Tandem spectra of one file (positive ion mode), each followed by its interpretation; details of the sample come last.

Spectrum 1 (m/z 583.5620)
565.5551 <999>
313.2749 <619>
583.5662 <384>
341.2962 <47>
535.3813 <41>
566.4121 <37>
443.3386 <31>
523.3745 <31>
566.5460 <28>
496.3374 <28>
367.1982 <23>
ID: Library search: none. Candidate ion formulas, none certain: C37H75O4+ (score 0.87, explains 39%). If right, neutral C37H74O4, [M+H]+. If C37H75O4+: assigned ions: 565.5551 C37H73O3+, 313.2749 C19H37O3+. Neutral losses: H2O to 565.5551. Eluted at 531 s.

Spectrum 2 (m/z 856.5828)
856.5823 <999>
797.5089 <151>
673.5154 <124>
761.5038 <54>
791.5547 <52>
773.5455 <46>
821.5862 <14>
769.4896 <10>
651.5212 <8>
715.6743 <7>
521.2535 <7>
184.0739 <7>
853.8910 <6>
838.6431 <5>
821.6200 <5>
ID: C48H84NNaO8P+; most likely C48H84NO8P as [M+Na]+. No structure assigned. Likely class: Glycerophospholipids. Eluted at 539 s.
Assigned peaks: 856.5823 C48H84NNaO8P+ precursor | 797.5089 C45H75NaO8P+ loss of C3H9N | 761.5038 C42H75NaO8P+ loss of C6H9N

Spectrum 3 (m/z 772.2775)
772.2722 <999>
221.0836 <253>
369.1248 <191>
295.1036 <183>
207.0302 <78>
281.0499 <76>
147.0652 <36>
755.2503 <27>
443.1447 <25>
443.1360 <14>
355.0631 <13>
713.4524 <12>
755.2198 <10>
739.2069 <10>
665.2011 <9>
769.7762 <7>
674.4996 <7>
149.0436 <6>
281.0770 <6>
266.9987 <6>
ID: Likely siloxane background ion. Eluted at 542 s.

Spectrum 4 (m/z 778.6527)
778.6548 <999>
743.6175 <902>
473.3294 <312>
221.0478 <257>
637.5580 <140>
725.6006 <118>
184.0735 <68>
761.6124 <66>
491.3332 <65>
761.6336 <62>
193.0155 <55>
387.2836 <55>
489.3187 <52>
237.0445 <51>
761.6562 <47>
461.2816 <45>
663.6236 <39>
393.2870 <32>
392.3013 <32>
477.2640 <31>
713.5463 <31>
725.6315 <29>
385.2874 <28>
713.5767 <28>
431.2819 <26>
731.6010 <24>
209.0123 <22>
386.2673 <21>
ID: Tentative composition C47H88NO7+. Eluted at 542 s.
Assigned peaks: 778.6548 C47H88NO7+ precursor | 761.6336 C47H85O7+ loss of NH3 | 743.6175 C47H83O6+ loss of H2O + NH3

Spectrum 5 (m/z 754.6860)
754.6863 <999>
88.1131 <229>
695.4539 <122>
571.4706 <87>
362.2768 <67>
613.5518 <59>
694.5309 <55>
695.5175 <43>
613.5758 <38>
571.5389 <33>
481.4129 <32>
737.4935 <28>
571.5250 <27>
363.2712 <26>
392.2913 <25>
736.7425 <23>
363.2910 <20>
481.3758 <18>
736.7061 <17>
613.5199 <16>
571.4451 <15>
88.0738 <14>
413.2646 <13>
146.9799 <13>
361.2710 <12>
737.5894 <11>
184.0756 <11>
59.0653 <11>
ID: Tentative composition C46H92NO6+. A better scan would help confirm this. Eluted at 547 s.

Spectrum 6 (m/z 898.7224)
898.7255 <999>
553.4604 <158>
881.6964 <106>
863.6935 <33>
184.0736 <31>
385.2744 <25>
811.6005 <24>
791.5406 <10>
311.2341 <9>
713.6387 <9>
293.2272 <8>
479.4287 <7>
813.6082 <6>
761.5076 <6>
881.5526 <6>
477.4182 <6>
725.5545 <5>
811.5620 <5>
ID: Tentative composition C59H96NO5+. Eluted at 559 s.
Assigned peaks: 898.7255 C59H96NO5+ precursor | 881.6964 C59H93O5+ loss of NH3 | 863.6935 C59H91O4+ loss of H2O + NH3 | 553.4604 C37H61O3+ | 385.2744 C25H37O3+ | 293.2272 C22H29+ | 184.0736 C9H12O4+•

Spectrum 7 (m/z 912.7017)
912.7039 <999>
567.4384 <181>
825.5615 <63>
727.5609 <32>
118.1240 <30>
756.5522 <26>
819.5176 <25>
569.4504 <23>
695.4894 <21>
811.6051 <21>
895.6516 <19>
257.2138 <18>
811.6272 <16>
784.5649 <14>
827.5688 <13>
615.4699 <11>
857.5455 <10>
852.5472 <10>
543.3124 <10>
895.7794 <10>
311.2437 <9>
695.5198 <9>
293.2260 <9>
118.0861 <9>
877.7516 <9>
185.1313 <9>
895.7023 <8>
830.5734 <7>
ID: Tentative composition C59H94NO6+. Eluted at 566 s.
Assigned peaks: 912.7039 C59H94NO6+ precursor | 811.6272 C54H83O5+ | 756.5522 C49H74NO5+ | 727.5609 C49H75O4+ | 695.5198 C44H71O6+ | 695.4894 C46H65NO4+• | 567.4384 C37H59O4+ | 543.3124 C35H43O5+ | 293.2260 C22H29+ | 185.1313 C14H17+

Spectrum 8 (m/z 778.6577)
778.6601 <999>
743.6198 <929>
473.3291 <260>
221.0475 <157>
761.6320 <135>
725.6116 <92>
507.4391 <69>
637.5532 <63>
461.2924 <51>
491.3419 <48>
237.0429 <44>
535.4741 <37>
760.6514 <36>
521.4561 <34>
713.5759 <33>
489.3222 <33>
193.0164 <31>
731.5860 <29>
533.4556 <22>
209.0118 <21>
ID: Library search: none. No formula scored well. Neutral losses: NH3 to 761.6320, H2O + NH3 to 743.6198. Eluted at 583 s.

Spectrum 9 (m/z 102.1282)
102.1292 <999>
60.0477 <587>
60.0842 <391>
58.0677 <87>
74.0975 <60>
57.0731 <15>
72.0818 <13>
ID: Tentative composition C6H16N+. Eluted at 584 s.

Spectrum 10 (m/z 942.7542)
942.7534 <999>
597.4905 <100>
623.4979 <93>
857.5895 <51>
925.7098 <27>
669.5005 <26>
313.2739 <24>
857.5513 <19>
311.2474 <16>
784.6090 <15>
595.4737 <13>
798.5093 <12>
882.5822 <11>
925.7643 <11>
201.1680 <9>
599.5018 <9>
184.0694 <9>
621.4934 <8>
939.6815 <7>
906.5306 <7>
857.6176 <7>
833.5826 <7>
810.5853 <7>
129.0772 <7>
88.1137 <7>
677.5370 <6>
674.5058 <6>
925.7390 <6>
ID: The ion is C61H100NO6+. Eluted at 594 s.

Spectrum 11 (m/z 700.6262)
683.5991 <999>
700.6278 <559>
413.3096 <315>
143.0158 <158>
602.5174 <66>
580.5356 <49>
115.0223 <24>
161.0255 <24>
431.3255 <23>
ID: [M+NH4]+ of C42H82O4S; a weak lead is octadecyl 3-(3-octadecoxy-3-oxopropyl)sulfanylpropanoate, CCCCCCCCCCCCCCCCCCOC(=O)CCSCCC(=O)OCCCCCCCCCCCCCCCCCC or something close to it. Eluted at 597 s.
Structure candidates for C42H82O4S [M+NH4]+, most likely first: octadecyl 3-(3-octadecoxy-3-oxopropyl)sulfanylpropanoate, CCCCCCCCCCCCCCCCCCOC(=O)CCSCCC(=O)OCCCCCCCCCCCCCCCCCC, p=0.52 | CC(C)CCCCCCCCCCCCCCCOC(=O)CCSCCC(=O)OCCCCCCCCCCCCCCCC(C)C, p=0.11 | something else, p=0.37
Assigned peaks: 700.6278 C42H86NO4S+ precursor | 683.5991 C42H83O4S+ loss of NH3 | 602.5174 C35H72NO4S+ loss of C7H14 | 143.0158 C6H7O2S+

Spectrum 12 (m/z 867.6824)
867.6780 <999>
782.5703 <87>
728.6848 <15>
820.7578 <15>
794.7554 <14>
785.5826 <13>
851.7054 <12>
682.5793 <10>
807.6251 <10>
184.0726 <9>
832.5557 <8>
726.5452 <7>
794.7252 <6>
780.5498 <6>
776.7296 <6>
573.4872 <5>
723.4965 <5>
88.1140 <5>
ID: The ion is C53H96KO6+. Another ion of the same compound would help confirm this. Eluted at 610 s.

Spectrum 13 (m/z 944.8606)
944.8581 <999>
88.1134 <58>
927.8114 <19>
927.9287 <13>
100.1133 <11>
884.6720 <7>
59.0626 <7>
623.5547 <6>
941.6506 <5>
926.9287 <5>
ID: Tentative composition C60H114NO6+. A better scan would help confirm this. Eluted at 627 s.

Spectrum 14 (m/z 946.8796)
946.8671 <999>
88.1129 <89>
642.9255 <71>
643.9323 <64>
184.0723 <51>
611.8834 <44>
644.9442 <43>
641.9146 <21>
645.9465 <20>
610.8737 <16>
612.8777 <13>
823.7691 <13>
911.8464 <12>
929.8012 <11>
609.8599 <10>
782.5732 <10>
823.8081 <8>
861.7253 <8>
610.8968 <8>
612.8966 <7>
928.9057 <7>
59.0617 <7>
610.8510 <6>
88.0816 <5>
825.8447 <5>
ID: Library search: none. No formula scored well. Neutral losses: H2O + NH3 to 911.8464. By mass alone: 88.1129 C5H14N+. Eluted at 637 s.

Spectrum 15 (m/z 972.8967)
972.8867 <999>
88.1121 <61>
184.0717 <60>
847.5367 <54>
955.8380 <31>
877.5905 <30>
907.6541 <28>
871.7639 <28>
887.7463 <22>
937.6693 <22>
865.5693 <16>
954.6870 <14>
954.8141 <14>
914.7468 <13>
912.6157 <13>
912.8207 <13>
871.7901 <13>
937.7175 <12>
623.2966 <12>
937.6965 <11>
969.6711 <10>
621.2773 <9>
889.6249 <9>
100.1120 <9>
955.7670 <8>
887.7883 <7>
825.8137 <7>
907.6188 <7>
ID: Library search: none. No formula scored well. By mass alone: 100.1120 C6H14N+, 88.1121 C5H14N+. Eluted at 640 s.

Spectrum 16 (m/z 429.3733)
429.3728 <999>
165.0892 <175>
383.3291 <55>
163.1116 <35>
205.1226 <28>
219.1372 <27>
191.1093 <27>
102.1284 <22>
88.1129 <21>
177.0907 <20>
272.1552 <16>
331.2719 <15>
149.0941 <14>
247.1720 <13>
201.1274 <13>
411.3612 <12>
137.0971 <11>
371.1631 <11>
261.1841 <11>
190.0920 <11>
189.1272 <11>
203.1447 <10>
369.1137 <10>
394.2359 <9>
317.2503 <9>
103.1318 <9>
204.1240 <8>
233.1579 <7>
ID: The ion is C29H49O2+. A better scan would help confirm this. Eluted at 679 s.

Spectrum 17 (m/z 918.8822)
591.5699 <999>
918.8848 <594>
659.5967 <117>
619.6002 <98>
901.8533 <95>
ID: C59H116NO5+; most likely C59H112O5 as [M+NH4]+. No structure assigned. Likely class: Glycerolipids. Eluted at 687 s.
Assigned peaks: 918.8848 C59H116NO5+ precursor | 901.8533 C59H113O5+ loss of NH3 | 619.6002 C41H79O3+ | 591.5699 C39H75O3+

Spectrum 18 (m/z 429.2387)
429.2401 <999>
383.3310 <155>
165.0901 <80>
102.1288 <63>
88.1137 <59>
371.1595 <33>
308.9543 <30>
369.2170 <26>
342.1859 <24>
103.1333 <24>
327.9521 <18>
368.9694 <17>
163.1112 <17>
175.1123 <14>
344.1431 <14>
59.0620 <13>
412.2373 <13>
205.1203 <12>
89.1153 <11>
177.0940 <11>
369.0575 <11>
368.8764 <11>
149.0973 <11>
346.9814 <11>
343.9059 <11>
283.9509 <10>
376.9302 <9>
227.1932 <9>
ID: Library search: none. No formula scored well. Neutral losses: C2H4O2 to 369.2170. By mass alone: 102.1288 C6H16N+. Eluted at 692 s.

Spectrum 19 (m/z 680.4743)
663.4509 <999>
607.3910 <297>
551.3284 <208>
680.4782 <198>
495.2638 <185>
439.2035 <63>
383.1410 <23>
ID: Likely Tris(2,4-di-tert-butylphenyl)phosphate, CC(C)(C)c1ccc(OP(=O)(Oc2ccc(C(C)(C)C)cc2C(C)(C)C)Oc2ccc(C(C)(C)C)cc2C(C)(C)C)c(C(C)(C)C)c1 or a close isomer (C42H63O4P, [M+NH4]+). Likely class: Organic phosphoric acids and derivatives. Eluted at 702 s.
Structure candidates for C42H63O4P [M+NH4]+, most likely first: Tris(2,4-di-tert-butylphenyl)phosphate, CC(C)(C)c1ccc(OP(=O)(Oc2ccc(C(C)(C)C)cc2C(C)(C)C)Oc2ccc(C(C)(C)C)cc2C(C)(C)C)c(C(C)(C)C)c1, p=0.36 | tris(3,5-ditert-butylphenyl) phosphate, CC(C)(C)c1cc(OP(=O)(Oc2cc(C(C)(C)C)cc(C(C)(C)C)c2)Oc2cc(C(C)(C)C)cc(C(C)(C)C)c2)cc(C(C)(C)C)c1, p=0.04 | something else, p=0.60
Assigned peaks: 680.4782 C42H67NO4P+ precursor | 663.4509 C42H64O4P+ loss of NH3 | 607.3910 C38H56O4P+ loss of C4H11N | 551.3284 C34H48O4P+ | 495.2638 C30H40O4P+ | 439.2035 C26H32O4P+

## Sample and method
Sample origin: Mus musculus
Health: control
Enos background: +/+
Genotype: db/m
Material: retina
Project: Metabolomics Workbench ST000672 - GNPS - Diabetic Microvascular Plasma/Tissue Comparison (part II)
